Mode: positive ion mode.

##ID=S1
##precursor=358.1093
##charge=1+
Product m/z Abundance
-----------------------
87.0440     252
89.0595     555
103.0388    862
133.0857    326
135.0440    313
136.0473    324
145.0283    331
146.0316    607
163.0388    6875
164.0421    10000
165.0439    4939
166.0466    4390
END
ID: Small ions: 103.0388 C4H7O3+, 89.0595 C4H9O2+. RT = 3.8 min

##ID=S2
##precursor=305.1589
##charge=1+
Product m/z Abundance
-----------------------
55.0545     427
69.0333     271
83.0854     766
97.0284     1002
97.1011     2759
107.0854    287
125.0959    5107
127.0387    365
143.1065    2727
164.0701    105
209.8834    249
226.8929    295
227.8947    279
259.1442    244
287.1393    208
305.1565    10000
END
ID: Neutral losses: C6H10O5 to 143.1065, C6H12O6 to 125.0959. Formula candidates: C14H25O7+, score 0.67. Top candidate: [M+H]+ of C14H24O7. If C14H25O7+: peaks explained: 143.1065 C8H15O2+, 127.0387 C6H7O3+, 125.0959 C8H13O+, 107.0854 C8H11+, 97.1011 C7H13+, 97.0284 C5H5O2+, 83.0854 C6H11+, 69.0333 C4H5O+, 55.0545 C4H7+. RT = 3.4 min

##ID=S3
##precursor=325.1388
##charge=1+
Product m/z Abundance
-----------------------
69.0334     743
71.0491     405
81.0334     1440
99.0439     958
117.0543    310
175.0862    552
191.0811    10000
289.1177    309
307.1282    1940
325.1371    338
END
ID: [M+H]+ of C15H20N2O6, probably Quinoxalinedione + 2Methyl +, Cc1cc2[nH]c(=O)c(=O)n(CC(O)C(O)C(O)CO)c2cc1C. Class: Diazanaphthalenes. Estimated probability 0.84. RT = 4.2 min.
Ranked candidates for C15H20N2O6 [M+H]+: Quinoxalinedione + 2Methyl +, Cc1cc2[nH]c(=O)c(=O)n(CC(O)C(O)C(O)CO)c2cc1C 0.84; something else 0.16
Peak assignments: 325.1371 C15H21N2O6+ precursor; 307.1282 C15H19N2O5+ loss of H2O; 191.0811 C10H11N2O2+ from *n1c(=O)c(=O)[nH]c2cc(C)c(C)cc21; 175.0862 C10H11N2O+ loss of C5H10O5; 99.0439 C5H7O2+; 81.0334 C5H5O+; 71.0491 C4H7O+; 69.0334 C4H5O+

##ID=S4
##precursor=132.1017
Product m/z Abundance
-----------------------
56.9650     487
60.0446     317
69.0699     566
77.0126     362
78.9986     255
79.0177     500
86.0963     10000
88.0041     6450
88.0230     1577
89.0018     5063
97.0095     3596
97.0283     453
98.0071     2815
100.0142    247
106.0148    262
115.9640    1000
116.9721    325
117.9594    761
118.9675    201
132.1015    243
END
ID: Likely formula C6H13NO2 ([M+H]+, ion C6H14NO2+). Much of the strong signal is not assigned to this ion. RT = 2.8 min

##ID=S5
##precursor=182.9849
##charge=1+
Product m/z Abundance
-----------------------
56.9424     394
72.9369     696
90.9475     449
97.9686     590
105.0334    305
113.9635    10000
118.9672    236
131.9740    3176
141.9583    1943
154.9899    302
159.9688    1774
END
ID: Reads as inorganic or metal-containing ion. Estimated probability 0.80. RT = 4.0 min

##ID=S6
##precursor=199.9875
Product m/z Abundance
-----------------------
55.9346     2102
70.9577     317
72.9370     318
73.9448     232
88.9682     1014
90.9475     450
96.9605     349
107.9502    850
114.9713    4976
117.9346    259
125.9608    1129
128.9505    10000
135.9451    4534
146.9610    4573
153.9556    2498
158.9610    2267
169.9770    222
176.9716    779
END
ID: Reads as inorganic or metal-containing ion. Estimated probability 0.80. RT = 3.5 min

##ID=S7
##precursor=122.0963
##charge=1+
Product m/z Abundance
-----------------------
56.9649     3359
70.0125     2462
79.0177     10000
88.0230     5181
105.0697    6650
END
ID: Composition C8H12N+; not identified further. This scan alone may not settle the call. Much of the strong signal is not assigned to this ion. RT = 3.0 min

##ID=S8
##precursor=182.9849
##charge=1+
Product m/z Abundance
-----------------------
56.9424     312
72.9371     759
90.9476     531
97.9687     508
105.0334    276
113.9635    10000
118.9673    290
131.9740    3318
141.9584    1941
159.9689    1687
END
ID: Reads as inorganic or metal-containing ion. Estimated probability 0.80. RT = 3.5 min

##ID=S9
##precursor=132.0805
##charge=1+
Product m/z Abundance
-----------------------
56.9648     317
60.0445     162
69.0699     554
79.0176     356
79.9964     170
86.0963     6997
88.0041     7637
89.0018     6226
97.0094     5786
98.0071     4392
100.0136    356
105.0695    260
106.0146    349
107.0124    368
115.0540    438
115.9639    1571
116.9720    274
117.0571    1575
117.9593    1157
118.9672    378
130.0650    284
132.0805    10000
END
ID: Tentative composition C9H10N+. May be an in-source fragment. Much of the strong signal is not assigned to this ion. RT = 3.3 min

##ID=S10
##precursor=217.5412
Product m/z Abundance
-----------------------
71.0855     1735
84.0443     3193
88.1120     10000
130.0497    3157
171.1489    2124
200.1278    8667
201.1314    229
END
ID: Not annotated. RT = 3.6 min

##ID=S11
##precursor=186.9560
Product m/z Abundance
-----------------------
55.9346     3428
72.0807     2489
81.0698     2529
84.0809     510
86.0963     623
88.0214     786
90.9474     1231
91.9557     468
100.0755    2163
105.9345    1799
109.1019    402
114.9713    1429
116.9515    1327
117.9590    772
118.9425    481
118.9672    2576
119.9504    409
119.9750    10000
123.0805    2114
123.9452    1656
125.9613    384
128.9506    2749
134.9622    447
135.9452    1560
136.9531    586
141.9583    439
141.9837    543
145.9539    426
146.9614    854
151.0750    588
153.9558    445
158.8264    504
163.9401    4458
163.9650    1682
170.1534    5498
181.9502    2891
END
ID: Reads as inorganic or metal-containing ion. Estimated probability 0.65. RT = 3.7 min

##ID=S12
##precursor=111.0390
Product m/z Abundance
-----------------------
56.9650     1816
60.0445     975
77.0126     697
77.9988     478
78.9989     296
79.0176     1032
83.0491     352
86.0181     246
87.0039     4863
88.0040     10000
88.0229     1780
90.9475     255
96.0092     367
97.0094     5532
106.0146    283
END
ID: Small ions: 60.0445 C2H6NO+. RT = 2.4 min

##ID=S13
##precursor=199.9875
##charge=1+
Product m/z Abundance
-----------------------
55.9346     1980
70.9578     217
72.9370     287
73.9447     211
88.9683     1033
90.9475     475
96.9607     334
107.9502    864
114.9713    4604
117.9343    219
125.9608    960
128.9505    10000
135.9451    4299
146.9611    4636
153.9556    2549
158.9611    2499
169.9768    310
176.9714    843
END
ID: Reads as inorganic or metal-containing ion. Estimated probability 0.80. RT = 4.0 min

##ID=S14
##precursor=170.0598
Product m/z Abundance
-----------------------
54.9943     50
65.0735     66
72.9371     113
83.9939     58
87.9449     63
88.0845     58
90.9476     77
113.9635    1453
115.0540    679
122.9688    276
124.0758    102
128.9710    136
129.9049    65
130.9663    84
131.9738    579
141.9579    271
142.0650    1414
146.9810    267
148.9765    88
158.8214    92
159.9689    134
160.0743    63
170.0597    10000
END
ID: Composition C11H8NO+; not identified further. RT = 3.3 min

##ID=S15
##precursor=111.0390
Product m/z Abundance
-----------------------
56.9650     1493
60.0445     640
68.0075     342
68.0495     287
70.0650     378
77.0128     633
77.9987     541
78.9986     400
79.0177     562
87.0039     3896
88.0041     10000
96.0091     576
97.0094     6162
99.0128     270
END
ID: Small ions: 60.0445 C2H6NO+. RT = 3.5 min

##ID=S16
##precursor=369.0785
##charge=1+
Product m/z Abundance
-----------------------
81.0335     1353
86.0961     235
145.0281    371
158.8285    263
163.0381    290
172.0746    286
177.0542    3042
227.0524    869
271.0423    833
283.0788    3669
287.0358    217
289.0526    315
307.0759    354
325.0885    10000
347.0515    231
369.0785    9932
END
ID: Likely formula C14H18O10 ([M+Na]+, ion C14H18NaO10+). Class: Organooxygen compounds. Estimated probability 0.81. RT = 3.9 min.
Ranked candidates for C14H18O10 [M+Na]+: O=C(O)CC(=O)OCC1OC(OCc2ccco2)C(O)C(O)C1O (in silico) 0.17; something else 0.83
Peak assignments: 369.0785 C14H18NaO10+ precursor; 325.0885 C13H18NaO8+ loss of CO2; 283.0788 C11H16NaO7+ loss of C3H2O3; 271.0423 C9H12NaO8+ loss of C5H6O2; 227.0524 C8H12NaO6+ loss of C6H6O4; 177.0542 C10H9O3+ loss of C4H9NaO7; 81.0335 C5H5O+

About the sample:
Organism or sample type: Nicotiana benthamiana
MS platform: Q Exactive
Genotype: transient expression of PmSPS1, KOMT1 and CYP719A26
Dataset: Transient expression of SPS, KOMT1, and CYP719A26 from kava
Keywords: PmCYP719A26, kava
MassIVE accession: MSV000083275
